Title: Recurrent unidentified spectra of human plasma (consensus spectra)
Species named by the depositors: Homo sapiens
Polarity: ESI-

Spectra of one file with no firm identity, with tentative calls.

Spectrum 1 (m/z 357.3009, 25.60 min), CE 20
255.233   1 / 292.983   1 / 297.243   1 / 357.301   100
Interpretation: C21H41O4-; most likely C21H42O4 as [M-H]-. No structure assigned. (p = 0.80).
Peak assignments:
- 255.233 C16H31O2-
- 297.243 C18H33O3-
- 357.301 precursor

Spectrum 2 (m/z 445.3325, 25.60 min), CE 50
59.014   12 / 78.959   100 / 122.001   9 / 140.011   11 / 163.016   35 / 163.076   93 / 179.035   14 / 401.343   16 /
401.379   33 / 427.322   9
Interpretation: Tentative composition C28H45O4-. Some main peaks are unassigned, so the spectrum may be mixed.

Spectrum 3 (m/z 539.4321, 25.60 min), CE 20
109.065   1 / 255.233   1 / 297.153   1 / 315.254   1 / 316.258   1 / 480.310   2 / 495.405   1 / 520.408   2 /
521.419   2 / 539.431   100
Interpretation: Tentative composition C32H59O6-.

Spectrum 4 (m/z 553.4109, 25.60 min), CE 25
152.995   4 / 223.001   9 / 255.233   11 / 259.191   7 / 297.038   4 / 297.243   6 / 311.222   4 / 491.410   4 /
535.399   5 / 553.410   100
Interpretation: Tentative composition C32H57O7-. (p = 0.81).
Peak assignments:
- 255.233 C16H31O2-
- 259.191 C14H27O4-
- 297.243 C18H33O3-
- 311.222 C18H31O4-
- 491.410 C31H55O4-
- 535.399 C32H55O6-
- 553.410 precursor

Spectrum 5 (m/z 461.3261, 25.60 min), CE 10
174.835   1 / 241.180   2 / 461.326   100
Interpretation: Tentative composition C28H45O5-. A better scan would help confirm this. (p = 0.76).
Ranked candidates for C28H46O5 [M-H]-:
- CC(=CCC(C)C1CCC2C3C(O)CC4CC(O)CCC4(C)C3CC(O)C12C)C(C)C(=O)O (0.11)
- CC(C)CCCC(C)C1CCC2C3CCC(=O)C(C)(CC(CC(=O)O)C(=O)O)C3CCC12C (0.06)
- CC(C)C(=CCC(C)C1CCC2C3C(O)CC4CC(O)CCC4(C)C3CC(O)C12C)C(=O)O (0.03)
- none of these (0.80)
Peak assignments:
- 241.180 C14H25O3-
- 461.326 precursor

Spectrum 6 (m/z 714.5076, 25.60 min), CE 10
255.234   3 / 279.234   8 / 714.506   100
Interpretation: Likely the lipid PE 34:2 (C39H74NO8P, [M-H]-). (p = 0.88).
Peak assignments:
- 255.234 C16H31O2-
- 714.506 precursor

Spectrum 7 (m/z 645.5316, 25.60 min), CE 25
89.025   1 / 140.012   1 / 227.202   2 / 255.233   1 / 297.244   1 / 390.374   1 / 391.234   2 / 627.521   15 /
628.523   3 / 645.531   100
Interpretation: [M-H]- of C37H74O8; a weak lead is cycloheptatriacontane-1,1,2,2,3,3,4,4-octol, OC1(O)CCCCCCCCCCCCCCCCCCCCCCCCCCCCCCCCCC(O)(O)C(O)(O)C1(O)O or something close to it. (p = 0.51).
Ranked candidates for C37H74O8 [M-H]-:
- cycloheptatriacontane-1,1,2,2,3,3,4,4-octol, OC1(O)CCCCCCCCCCCCCCCCCCCCCCCCCCCCCCCCCC(O)(O)C(O)(O)C1(O)O (0.41)
- none of these (0.59)
Peak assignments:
- 89.025 C3H5O3-
- 227.202 C14H27O2-
- 255.233 C16H31O2-
- 297.244 C18H33O3-
- 391.234 C19H35O8-
- 627.521 C37H71O7-
- 645.531 precursor

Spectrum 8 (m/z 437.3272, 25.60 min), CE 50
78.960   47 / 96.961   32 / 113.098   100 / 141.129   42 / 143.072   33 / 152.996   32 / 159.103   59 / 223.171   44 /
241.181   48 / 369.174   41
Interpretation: Tentative composition C26H45O5-. (p = 0.87).
Peak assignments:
- 113.098 C7H13O-
- 141.129 C9H17O-
- 143.072 C7H11O3-
- 159.103 C8H15O3-
- 223.171 C14H23O2-
- 241.181 C14H25O3-

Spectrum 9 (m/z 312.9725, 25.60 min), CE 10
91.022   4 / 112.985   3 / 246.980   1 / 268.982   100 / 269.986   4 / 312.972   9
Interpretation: Mass differences fit CO2 to 268.982. Tentative formulas, best first: C8H10ClN2O5S2- (score 0.11, explains 82%).

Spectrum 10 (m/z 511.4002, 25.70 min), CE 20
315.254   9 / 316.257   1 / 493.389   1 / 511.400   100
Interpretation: Tentative composition C30H55O6-. (p = 0.69).
Peak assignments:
- 315.254 C18H35O4-
- 493.389 C30H53O5-
- 511.400 precursor

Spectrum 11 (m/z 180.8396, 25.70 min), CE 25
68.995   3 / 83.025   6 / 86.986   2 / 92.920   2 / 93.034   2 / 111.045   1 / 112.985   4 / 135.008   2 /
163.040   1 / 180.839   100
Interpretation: Unknown.

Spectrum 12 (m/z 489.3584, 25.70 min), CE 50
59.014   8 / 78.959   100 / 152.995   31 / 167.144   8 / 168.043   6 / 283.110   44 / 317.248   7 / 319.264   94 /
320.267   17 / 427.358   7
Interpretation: Ion formula C30H49O5-; adduct and structure open. Some main peaks are unassigned, so the spectrum may be mixed.

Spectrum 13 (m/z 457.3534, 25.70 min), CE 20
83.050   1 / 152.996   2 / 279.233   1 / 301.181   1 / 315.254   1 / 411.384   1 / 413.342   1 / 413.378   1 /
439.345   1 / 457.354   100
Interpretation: Ion formula C26H49O6-; adduct and structure open. A better scan would help confirm this.

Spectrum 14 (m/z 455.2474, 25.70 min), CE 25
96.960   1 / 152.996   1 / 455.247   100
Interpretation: Tentative composition C24H39O6S-.

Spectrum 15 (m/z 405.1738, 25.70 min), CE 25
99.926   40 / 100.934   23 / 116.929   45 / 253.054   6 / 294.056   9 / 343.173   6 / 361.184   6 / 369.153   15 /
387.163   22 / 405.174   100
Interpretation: Mass differences fit H2O to 387.163, 2 H2O to 369.153, CO2 to 361.184.
